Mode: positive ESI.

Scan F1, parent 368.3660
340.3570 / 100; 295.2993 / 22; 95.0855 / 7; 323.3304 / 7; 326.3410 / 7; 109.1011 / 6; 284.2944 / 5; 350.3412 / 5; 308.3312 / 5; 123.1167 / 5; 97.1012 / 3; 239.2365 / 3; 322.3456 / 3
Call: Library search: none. No confident formula. Low-mass fragments fit 109.1011 C8H13+, 95.0855 C7H11+. It comes off at 30.5 min.

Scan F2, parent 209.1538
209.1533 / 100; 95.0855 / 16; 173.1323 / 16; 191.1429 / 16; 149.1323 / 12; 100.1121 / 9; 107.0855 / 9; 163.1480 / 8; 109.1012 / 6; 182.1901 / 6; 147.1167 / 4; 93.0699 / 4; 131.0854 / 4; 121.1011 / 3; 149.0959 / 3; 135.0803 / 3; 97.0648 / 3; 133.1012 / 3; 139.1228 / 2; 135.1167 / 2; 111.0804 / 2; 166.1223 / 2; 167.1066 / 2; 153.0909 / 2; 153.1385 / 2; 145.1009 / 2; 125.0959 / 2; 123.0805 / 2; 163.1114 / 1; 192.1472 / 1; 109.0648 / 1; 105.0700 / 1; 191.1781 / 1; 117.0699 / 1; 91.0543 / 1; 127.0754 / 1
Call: Likely formula C13H20O2 ([M+H]+, ion C13H21O2+). (p = 0.75). It comes off at 28.4 min.
Peak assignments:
- 91.0543: C7H7+
- 93.0699: C7H9+
- 95.0855: C7H11+
- 97.0648: C6H9O+
- 105.0700: C8H9+
- 107.0855: C8H11+
- 109.0648: C7H9O+
- 109.1012: C8H13+
- 111.0804: C7H11O+ (C6H10O lost)
- 121.1011: C9H13+ (C4H8O2 lost)
- 123.0805: C8H11O+ (C5H10O lost)
- 125.0959: C8H13O+ (C5H8O lost)
- 127.0754: C7H11O2+ (C6H10 lost)
- 131.0854: C10H11+ (C3H10O2 lost)
- 133.1012: C10H13+ (C3H8O2 lost)
- 135.0803: C9H11O+ (C4H10O lost)
- 135.1167: C10H15+ (C3H6O2 lost)
- 145.1009: C11H13+ (C2H8O2 lost)
- 147.1167: C11H15+ (C2H6O2 lost)
- 149.0959: C10H13O+ (C3H8O lost)
- 149.1323: C11H17+ (C2H4O2 lost)
- 153.0909: C9H13O2+ (C4H8 lost)
- 163.1114: C11H15O+ (C2H6O lost)
- 163.1480: C12H19+ (CH2O2 lost)
- 167.1066: C10H15O2+ (C3H6 lost)
- 173.1323: C13H17+ (2 H2O lost)
- 191.1429: C13H19O+ (H2O lost)
- 209.1533: C13H21O2+ (precursor)

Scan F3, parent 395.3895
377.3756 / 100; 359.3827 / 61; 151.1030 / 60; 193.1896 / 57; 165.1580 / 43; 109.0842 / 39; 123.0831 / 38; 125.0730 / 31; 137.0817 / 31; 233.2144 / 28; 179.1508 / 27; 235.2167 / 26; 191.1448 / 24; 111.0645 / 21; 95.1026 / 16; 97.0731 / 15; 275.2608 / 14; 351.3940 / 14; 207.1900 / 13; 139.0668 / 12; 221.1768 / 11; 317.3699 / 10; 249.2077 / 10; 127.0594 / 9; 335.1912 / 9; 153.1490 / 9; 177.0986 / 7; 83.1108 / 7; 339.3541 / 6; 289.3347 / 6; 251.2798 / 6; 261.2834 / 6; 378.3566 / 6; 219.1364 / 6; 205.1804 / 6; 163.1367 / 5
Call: The ion is C26H51O2+. This scan alone may not settle the call. Some main peaks are unassigned, so the spectrum may be mixed. It comes off at 29.5 min.

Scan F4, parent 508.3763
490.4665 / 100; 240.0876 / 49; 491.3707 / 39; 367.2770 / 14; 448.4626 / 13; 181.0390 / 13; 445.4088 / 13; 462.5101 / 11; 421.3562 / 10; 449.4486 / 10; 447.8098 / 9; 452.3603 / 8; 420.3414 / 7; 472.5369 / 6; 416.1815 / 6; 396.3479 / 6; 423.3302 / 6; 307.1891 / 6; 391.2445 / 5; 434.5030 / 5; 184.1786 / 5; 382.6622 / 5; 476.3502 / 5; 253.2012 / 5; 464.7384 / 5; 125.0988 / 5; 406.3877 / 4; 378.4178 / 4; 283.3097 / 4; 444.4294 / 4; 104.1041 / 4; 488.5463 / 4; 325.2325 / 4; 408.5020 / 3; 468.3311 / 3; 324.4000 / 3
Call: Tentative composition C26H55NO6P+. It comes off at 26.1 min.

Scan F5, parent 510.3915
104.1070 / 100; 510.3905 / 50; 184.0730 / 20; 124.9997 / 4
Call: Likely the lipid LPC O-18:0 (C26H56NO6P, [M+H]+). (p = 0.75). It comes off at 26.4 min.
Peak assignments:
- 104.1070: C5H14NO+
- 184.0730: C5H15NO4P+
- 510.3905: C26H57NO6P+ (precursor)

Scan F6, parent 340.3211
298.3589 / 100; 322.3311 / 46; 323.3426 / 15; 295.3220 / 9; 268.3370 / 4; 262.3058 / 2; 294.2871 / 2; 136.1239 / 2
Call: Tentative composition C21H42NO2+. This scan alone may not settle the call. Some main peaks are unassigned, so the spectrum may be mixed. It comes off at 27.8 min.

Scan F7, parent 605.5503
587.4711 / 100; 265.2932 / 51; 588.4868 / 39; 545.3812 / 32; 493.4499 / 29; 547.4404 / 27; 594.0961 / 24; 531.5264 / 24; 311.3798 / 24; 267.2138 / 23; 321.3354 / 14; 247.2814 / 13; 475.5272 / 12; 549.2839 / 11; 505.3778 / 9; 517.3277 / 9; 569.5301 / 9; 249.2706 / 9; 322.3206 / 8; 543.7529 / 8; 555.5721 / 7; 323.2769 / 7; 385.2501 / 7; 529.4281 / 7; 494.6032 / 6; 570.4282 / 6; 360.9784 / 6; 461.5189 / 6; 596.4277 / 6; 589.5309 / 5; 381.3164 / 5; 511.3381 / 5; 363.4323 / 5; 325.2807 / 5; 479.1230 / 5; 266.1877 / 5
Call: The ion is C39H73O4+. This scan alone may not settle the call. It comes off at 26.2 min.

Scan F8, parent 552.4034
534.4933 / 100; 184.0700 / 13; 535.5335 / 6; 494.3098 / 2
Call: Tentative composition C28H59NO7P+. It comes off at 29.6 min.

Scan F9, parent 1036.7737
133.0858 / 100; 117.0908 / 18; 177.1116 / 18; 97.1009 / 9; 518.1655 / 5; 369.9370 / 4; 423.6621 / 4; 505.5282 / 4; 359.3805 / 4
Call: Likely formula C52H106O18 ([M+NH4]+, ion C52H110NO18+). (p = 0.77). It comes off at 29.2 min.
Peak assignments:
- 97.1009: C7H13+
- 117.0908: C6H13O2+
- 133.0858: C6H13O3+
- 177.1116: C8H17O4+
Structure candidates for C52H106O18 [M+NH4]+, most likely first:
- CCCCCCCCCCCCCCCCCCOCCOCCOCCOCCOCCOCCOCCOCCOCCOCCOCCOCCOCCOCCOCCOCCOCCO: 30%
- something else: 70%

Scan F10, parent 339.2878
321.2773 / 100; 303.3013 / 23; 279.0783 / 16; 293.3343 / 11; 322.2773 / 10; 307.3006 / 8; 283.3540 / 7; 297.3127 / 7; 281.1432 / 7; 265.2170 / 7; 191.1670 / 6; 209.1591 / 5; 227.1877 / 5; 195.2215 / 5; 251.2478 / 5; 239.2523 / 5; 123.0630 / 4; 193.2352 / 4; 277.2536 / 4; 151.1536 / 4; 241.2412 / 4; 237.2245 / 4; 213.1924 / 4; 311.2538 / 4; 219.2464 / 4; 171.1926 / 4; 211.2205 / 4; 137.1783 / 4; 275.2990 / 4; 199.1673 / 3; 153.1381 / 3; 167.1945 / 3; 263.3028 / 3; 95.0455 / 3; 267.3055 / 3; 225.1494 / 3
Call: Tentative composition C21H39O3+. This scan alone may not settle the call. (p = 0.79). It comes off at 28.8 min.
Peak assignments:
- 265.2170: C17H29O2+ (C4H10O lost)
- 277.2536: C19H33O+ (C2H6O2 lost)
- 321.2773: C21H37O2+ (H2O lost)

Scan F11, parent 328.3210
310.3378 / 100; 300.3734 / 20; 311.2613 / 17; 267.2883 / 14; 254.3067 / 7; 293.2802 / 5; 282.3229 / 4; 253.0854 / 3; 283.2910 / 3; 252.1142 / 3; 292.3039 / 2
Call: The ion is C20H42NO2+. Some main peaks are unassigned, so the spectrum may be mixed. It comes off at 27.6 min.

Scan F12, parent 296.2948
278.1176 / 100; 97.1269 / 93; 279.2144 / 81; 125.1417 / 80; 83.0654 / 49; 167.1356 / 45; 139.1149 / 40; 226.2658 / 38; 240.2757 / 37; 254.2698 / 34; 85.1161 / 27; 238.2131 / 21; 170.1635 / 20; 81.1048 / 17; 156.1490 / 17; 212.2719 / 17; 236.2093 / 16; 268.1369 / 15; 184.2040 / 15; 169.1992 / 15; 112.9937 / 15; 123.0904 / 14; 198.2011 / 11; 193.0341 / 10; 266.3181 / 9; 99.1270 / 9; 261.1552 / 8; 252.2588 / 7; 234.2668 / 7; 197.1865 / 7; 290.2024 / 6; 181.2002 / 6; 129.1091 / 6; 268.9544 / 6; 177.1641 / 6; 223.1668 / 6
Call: Tentative composition C19H38NO+. This scan alone may not settle the call. It comes off at 29.3 min.

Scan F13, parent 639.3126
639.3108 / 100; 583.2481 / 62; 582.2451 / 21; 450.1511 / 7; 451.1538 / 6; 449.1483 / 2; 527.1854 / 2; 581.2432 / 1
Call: Tentative composition C44H39N4O+. (p = 0.75). It comes off at 28.4 min.
Peak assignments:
- 451.1538: C30H19N4O+
- 583.2481: C40H31N4O+ (C4H8 lost)
- 639.3108: C44H39N4O+ (precursor)

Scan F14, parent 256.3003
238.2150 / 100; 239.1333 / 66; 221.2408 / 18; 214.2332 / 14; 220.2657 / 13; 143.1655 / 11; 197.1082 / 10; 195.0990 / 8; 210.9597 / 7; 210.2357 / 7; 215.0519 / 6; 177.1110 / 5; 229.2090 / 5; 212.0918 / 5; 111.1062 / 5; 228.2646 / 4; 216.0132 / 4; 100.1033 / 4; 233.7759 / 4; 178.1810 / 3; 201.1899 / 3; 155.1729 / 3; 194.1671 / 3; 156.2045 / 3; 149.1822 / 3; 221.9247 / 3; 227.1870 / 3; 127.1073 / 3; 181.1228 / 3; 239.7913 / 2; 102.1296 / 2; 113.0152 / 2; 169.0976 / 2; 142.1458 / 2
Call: Tentative composition C17H38N+. It comes off at 29.8 min.

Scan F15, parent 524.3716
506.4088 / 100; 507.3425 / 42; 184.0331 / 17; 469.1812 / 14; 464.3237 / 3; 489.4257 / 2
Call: The ion is C26H55NO7P+. This scan alone may not settle the call. Some main peaks are unassigned, so the spectrum may be mixed. It comes off at 25.9 min.

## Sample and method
Source: Homo sapiens
MS platform: LTQ Orbitrap Velos
This injection: treatment: mock infection (control); method: lipidomics LC-MS/MS, HSST3 column, positive mode; material: primary lung fibroblasts; time: 36 h
Data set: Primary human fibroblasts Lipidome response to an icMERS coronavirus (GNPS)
